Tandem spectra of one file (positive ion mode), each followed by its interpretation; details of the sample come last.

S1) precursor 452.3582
57.0697(2)  59.0490(5)[C3H7O+]  71.0854(3)  85.1011(3)  87.0439(2)  89.0596(16)[C4H9O2+]  103.0389(2)  107.0702(2)
117.0546(100)[C5H9O3+]  118.0579(4)  121.0859(3)  131.0704(4)  133.0860(17)[C6H13O3+]  161.0810(4)[C7H13O4+]  207.1227(2)  223.1176(1)
267.1440(2)
Interpretation: Tentatively CCCCCCCCCCCCOCCOCCOCCOCCOCC(=O)OC or a related isomer (C23H46O7, [M+NH4]+). Observed at 20.2 min.
Structure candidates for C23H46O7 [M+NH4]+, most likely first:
CCCCCCCCCCCCOCCOCCOCCOCCOCC(=O)OC 62%
CCCCCCCCCCCCOCCOCCOCCOCCOCCC(=O)O 4%
other 34%

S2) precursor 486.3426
53.0238(1)  57.0697(3)  59.0490(9)[C3H7O+]  71.0854(10)[C5H11+]  85.1010(9)[C6H13+]  87.0442(4)  89.0598(3)  117.0546(100)[C5H9O3+]
118.0896(2)  121.0647(16)[C8H9O+]  131.8427(2)  135.0808(5)[C9H11O+]  147.0807(5)[C10H11O+]  149.0964(4)  161.0809(3)  165.0916(7)[C10H13O2+]
177.1265(2)  197.1173(2)  239.7576(2)  247.2060(21)[C17H27O+]  256.7556(2)  291.2313(9)[C19H31O2+ (C7H17NO5 lost)]  343.2381(1)  441.5146(2)
Interpretation: Tentatively CCCCCCCCCc1ccc(OCCOCCOCCOCCOCC(=O)OC)cc1 or a related isomer (C26H44O7, [M+NH4]+). Observed at 20.3 min.
Structure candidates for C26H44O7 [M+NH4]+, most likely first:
CCCCCCCCCc1ccc(OCCOCCOCCOCCOCC(=O)OC)cc1 27%
other 73%

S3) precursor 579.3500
111.0053(9)[C3H4NaO3+]  111.0418(10)[C4H8NaO2+]  155.0316(31)[C5H8NaO4+]  155.0676(9)[C6H12NaO3+]  183.0629(10)[C7H12NaO4+]  199.0578(39)[C7H12NaO5+]  199.0950(9)[C8H16NaO4+]  216.0614(14)
216.0973(7)  227.0893(28)[C9H16NaO5+]  227.1258(6)[C10H20NaO4+]  243.0846(15)[C9H16NaO6+]  243.1196(8)[C10H20NaO5+]  246.0718(7)  271.1525(13)[C12H24NaO5+]  287.1473(6)[C12H24NaO6+]
315.1424(18)[C13H24NaO7+]  331.1388(10)[C15H23O8+]  359.1717(6)  453.2108(16)[C21H34NaO9+ (C9H18 lost)]  493.2415(100)[C24H38NaO9+ (C6H14 lost)]  494.2454(25)  507.2712(7)
Interpretation: Tentatively CCCCCCCCCc1ccc(OCCOCCOCCOCCOCCOCCOCC(=O)OC)cc1 or a related isomer (C30H52O9, [M+Na]+). This ion alone may not settle the call. Observed at 20.2 min.

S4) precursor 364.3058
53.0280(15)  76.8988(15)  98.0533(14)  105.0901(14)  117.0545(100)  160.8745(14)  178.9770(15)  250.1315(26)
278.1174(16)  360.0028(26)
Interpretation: Ion formula probably C19H42NO5+. A better scan would help confirm this. Observed at 20.4 min.

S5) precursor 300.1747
182.0965(15)[C13H12N+ (C9H10 lost)]  194.0966(9)[C14H12N+ (C8H10 lost)]  222.1279(100)[C16H16N+ (C6H6 lost)]  272.1432(2)  300.1749(78)[precursor]
Interpretation: C22H22N+; most likely C22H21N as [M+H]+. No structure assigned. Observed at 20.7 min.

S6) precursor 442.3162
57.0697(2)  59.0490(9)[C3H7O+]  71.0854(6)[C5H11+]  85.1010(5)[C6H13+]  87.0439(8)[C4H7O2+]  93.0701(1)  117.0546(100)[C5H9O3+]  121.0648(18)[C8H9O+]
133.0651(3)  135.0805(10)[C9H11O+]  147.0808(5)[C10H11O+]  149.0963(9)[C10H13O+]  153.0911(2)  159.0805(1)  161.0810(2)  161.0963(1)
163.1119(1)  165.0912(11)[C10H13O2+]  177.1273(1)  179.1063(2)  221.1176(2)  291.2332(2)  432.0092(1)
Interpretation: Tentatively CCCCCCCCCc1ccc(OCCOCCOCCOCC(=O)OC)cc1 or a related isomer (C24H40O6, [M+NH4]+). Class: Phenol ethers. Observed at 20.5 min.
Structure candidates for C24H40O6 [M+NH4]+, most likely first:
CCCCCCCCCc1ccc(OCCOCCOCCOCC(=O)OC)cc1 43%
CCCCCCC(C)(C)c1ccc(OCCOCCOCCOCC(=O)OC)cc1 (in silico) 4%
other 53%

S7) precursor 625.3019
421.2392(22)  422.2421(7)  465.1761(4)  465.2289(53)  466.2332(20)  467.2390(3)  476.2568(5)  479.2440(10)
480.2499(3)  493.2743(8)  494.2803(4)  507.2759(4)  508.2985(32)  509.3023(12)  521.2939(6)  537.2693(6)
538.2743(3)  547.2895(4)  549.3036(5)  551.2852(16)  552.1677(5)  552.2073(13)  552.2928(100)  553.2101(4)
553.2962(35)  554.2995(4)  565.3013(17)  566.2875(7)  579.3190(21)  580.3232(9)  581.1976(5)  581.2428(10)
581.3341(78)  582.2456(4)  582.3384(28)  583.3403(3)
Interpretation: Ion formula probably C36H41N4O6+. A better scan would help confirm this. Observed at 20.2 min.

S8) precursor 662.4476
57.0696(1)  59.0490(10)[C3H7O+]  71.0854(11)[C5H11+]  85.1011(10)[C6H13+]  87.0439(6)[C4H7O2+]  89.0595(4)[C4H9O2+]  117.0546(100)[C5H9O3+]  118.0583(1)
119.0495(1)  119.0859(1)  121.0648(9)[C8H9O+]  133.0864(2)  135.0803(2)  147.0805(6)[C10H11O+]  149.0957(3)  161.0812(5)[C7H13O4+]
163.1118(2)  165.0912(4)[C10H13O2+]  177.1276(1)  184.0734(1)  191.1077(1)  191.1436(1)  247.2059(25)[C17H27O+]  248.2095(1)
291.2320(12)[C19H31O2+]
Interpretation: Tentatively CCCCCCCCCc1ccc(OCCOCCOCCOCCOCCOCCOCCOCCOCC(=O)OC)cc1 or a related isomer (C34H60O11, [M+NH4]+). Observed at 20.1 min.
Structure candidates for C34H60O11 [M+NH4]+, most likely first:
CCCCCCCCCc1ccc(OCCOCCOCCOCCOCCOCCOCCOCCOCC(=O)OC)cc1 40%
CCCCCCCCCc1ccc(OCCOCCOCCOCCOCCOCCOCCOCCOCCC(=O)O)cc1 5%
CCC(C)(C)CC(C)(C)c1ccc(OCCOCCOCCOCCOCCOCCOCCOCCOCC(=O)OC)cc1 (in silico) 3%
other 52%

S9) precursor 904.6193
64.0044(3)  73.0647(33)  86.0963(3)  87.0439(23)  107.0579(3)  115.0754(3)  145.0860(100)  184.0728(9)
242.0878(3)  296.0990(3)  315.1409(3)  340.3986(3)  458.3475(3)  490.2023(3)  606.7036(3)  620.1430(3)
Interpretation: Low-mass fragments fit 145.0860 C7H13O3+, 87.0439 C4H7O2+, 73.0647 C4H9O+. Formula: undetermined. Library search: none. Observed at 20.6 min.

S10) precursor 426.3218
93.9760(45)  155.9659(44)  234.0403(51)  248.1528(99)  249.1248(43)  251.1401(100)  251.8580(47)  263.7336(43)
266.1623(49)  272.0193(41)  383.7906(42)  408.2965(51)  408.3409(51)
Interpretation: Ion formula probably C24H44NO5+. A better scan would help confirm this. Observed at 20.5 min.

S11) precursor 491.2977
111.0035(21)  111.0399(14)  139.0365(13)[C5H8NaO3+]  140.0429(5)  155.0316(71)[C5H8NaO4+]  158.0187(6)  172.0343(11)  183.0626(6)[C7H12NaO4+]
199.0579(100)[C7H12NaO5+]  200.0618(8)  216.0606(48)  227.0894(52)[C9H16NaO5+]  229.0686(17)[C8H14NaO6+]  243.0841(38)[C9H16NaO6+]  245.0630(13)[C8H14NaO7+]  246.0710(18)
271.1164(8)  365.1245(8)  365.1700(44)  366.1740(9)  405.1527(9)  405.2062(29)  406.2113(9)
Interpretation: Ion formula probably C26H44NaO7+. Observed at 20.3 min.

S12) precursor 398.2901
57.0697(4)[C4H9+]  59.0490(6)[C3H7O+]  71.0854(22)[C5H11+]  85.1011(17)[C6H13+]  87.0440(2)  105.0698(1)  117.0546(100)[C5H9O3+]  118.0579(3)
121.0648(9)[C8H9O+]  121.1007(1)  133.0649(9)[C9H9O+]  135.0806(4)[C9H11O+]  149.0601(2)  149.0962(14)[C10H13O+]  150.0990(1)  151.0760(1)
165.0914(2)  177.0911(7)[C11H13O2+]  247.2059(5)[C17H27O+ (C5H13NO4 lost)]  255.1232(3)
Interpretation: Tentatively methyl 2-[2-[2-(4-nonylphenoxy)ethoxy]ethoxy]acetate, CCCCCCCCCc1ccc(OCCOCCOCC(=O)OC)cc1 or a related isomer (C22H36O5, [M+NH4]+). Observed at 20.4 min.

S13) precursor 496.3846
57.0698(2)  59.0490(5)[C3H7O+]  71.0854(2)  85.1011(2)  87.0440(3)  89.0596(22)[C4H9O2+]  103.0388(2)  103.0754(1)
107.0703(2)  117.0547(100)[C5H9O3+]  118.0580(5)  130.0865(1)  131.0704(3)  133.0861(16)[C6H13O3+]  134.0895(1)  161.0811(6)[C7H13O4+]
175.0968(2)  177.1125(3)
Interpretation: Likely CCCCCCCCCCCCOCCOCCOCCOCCOCCOCC(=O)OC or a close isomer (C25H50O8, [M+NH4]+). Class: Carboxylic acids and derivatives. Observed at 20.1 min.
Structure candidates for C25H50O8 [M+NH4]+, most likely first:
CCCCCCCCCCCCOCCOCCOCCOCCOCCOCC(=O)OC 72%
other 28%

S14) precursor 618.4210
57.0698(2)  59.0490(9)[C3H7O+]  71.0854(11)[C5H11+]  85.1010(8)[C6H13+]  87.0440(6)[C4H7O2+]  89.0595(4)  91.0545(1)  93.0702(2)
117.0546(100)[C5H9O3+]  118.0575(2)  121.0648(6)[C8H9O+]  131.0706(1)  133.0859(2)  133.1017(1)  135.0806(2)  147.0807(6)[C10H11O+]
149.0962(4)[C10H13O+]  149.1328(2)  161.0812(5)[C7H13O4+]  163.1118(2)  165.0912(4)[C10H13O2+]  177.1271(3)  247.2059(26)[C17H27O+]  248.2101(1)
291.2322(13)[C19H31O2+]  543.2417(2)  544.2450(2)
Interpretation: Tentatively CCCCCCCCCc1ccc(OCCOCCOCCOCCOCCOCCOCCOCC(=O)OC)cc1 or a related isomer (C32H56O10, [M+NH4]+). Observed at 20.1 min.
Structure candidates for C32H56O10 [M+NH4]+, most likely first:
CCCCCCCCCc1ccc(OCCOCCOCCOCCOCCOCCOCCOCC(=O)OC)cc1 35%
CCCCCCCCCc1ccc(OCCOCCOCCOCCOCCOCCOCCOCCC(=O)O)cc1 7%
other 58%

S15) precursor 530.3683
57.0698(2)  59.0497(8)[C3H7O+]  71.0824(1)  71.0863(9)[C5H11+]  85.1021(8)[C6H13+]  87.0451(5)  89.0596(2)  93.0710(1)
117.0546(100)[C5H9O3+]  118.0579(5)  121.0648(12)[C8H9O+]  122.0684(1)  131.0703(2)  133.0858(2)  135.0804(3)  147.0806(5)[C10H11O+]
149.0960(2)  161.0810(5)[C7H13O4+]  163.1120(1)  165.0912(8)[C10H13O2+]  177.1276(2)  179.1066(2)  209.1170(1)  247.2059(22)[C17H27O+]
248.2093(4)  291.2323(11)[C19H31O2+]  292.2353(2)
Interpretation: Tentatively CCCCCCCCCc1ccc(OCCOCCOCCOCCOCCOCC(=O)OC)cc1 or a related isomer (C28H48O8, [M+NH4]+). Observed at 20.2 min.
Structure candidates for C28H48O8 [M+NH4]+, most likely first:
CCCCCCCCCc1ccc(OCCOCCOCCOCCOCCOCC(=O)OC)cc1 27%
CCCCCCC(C)(C)c1ccc(OCCOCCOCCOCCOCCOCC(=O)OC)cc1 (in silico) 9%
other 64%

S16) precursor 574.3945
59.0487(7)[C3H7O+]  63.9872(3)  71.0855(11)[C5H11+]  75.1096(3)  85.1009(8)[C6H13+]  87.0437(6)[C4H7O2+]  92.0589(3)  113.0072(3)
114.1478(3)  117.0546(100)[C5H9O3+]  121.0647(9)[C8H9O+]  131.0696(3)  147.0804(8)[C10H11O+]  165.0912(5)[C10H13O2+]  209.1160(5)  247.2059(26)[C17H27O+]
257.0128(3)  271.9034(4)  291.2325(17)[C19H31O2+]  348.8415(3)  373.7734(3)
Interpretation: Tentatively CCCCCCCCCc1ccc(OCCOCCOCCOCCOCCOCCOCC(=O)OC)cc1 or a related isomer (C30H52O9, [M+NH4]+). Observed at 20.2 min.
Structure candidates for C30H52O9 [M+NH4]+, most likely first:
CCCCCCCCCc1ccc(OCCOCCOCCOCCOCCOCCOCC(=O)OC)cc1 41%
CCCCCCCCCc1ccc(OCCOCCOCCOCCOCCOCCOCCC(=O)O)cc1 19%
other 40%

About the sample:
Source given for the study: environmental samples
Acquired on: Q Exactive
Preparation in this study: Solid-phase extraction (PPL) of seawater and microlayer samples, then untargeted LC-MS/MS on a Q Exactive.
Material: total organic matter
Extract: solid-phase extraction (PPL)
Setting: seaspray mesocosm
Data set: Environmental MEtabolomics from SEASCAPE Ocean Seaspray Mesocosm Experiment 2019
